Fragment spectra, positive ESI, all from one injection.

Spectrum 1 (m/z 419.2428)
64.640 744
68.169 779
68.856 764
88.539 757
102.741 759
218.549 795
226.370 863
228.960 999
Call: Best ion formula, uncertain: C24H35O6+. This ion alone may not settle the call. Much of the strong signal is not assigned to this ion. The spectrum may be mixed. Retention 44 s. Energy setting: 23.

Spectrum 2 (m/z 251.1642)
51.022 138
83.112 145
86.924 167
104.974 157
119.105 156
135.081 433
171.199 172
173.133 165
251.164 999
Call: Best ion formula, uncertain: C15H23O3+. Retention 43 s. Energy setting: 23.

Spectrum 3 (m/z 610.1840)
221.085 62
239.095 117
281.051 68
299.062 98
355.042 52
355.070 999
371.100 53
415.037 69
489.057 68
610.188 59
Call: Reads as siloxane background ion. Retention 44 s. Energy setting: 23.

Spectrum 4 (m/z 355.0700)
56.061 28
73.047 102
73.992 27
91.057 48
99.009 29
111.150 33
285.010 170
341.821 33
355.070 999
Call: Reads as siloxane background ion. Retention 40 s. Energy setting: 23.

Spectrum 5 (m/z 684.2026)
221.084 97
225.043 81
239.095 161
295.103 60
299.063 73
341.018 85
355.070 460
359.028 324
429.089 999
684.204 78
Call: Reads as siloxane background ion. Retention 38 s. Energy setting: 23.

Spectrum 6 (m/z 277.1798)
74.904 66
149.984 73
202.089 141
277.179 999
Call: Best ion formula, uncertain: C17H25O3+. This scan alone may not settle the call. Retention 40 s. Energy setting: 23.

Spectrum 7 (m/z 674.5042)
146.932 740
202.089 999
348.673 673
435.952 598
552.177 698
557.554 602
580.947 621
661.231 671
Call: Reads as inorganic or metal-containing ion. Retention 40 s. Energy setting: 23.

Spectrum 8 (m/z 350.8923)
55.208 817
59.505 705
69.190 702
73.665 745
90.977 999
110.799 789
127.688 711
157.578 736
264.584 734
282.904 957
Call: Reads as inorganic or metal-containing ion. Retention 40 s. Energy setting: 23.

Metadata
Species: Homo sapiens
Instrument: Thermo Orbitrap Exploris 240
Time: 72 hours post infection
Treatment: mock infection
Strain: HFF-hTERT fibroblasts
Material: cultured fibroblast cells
Run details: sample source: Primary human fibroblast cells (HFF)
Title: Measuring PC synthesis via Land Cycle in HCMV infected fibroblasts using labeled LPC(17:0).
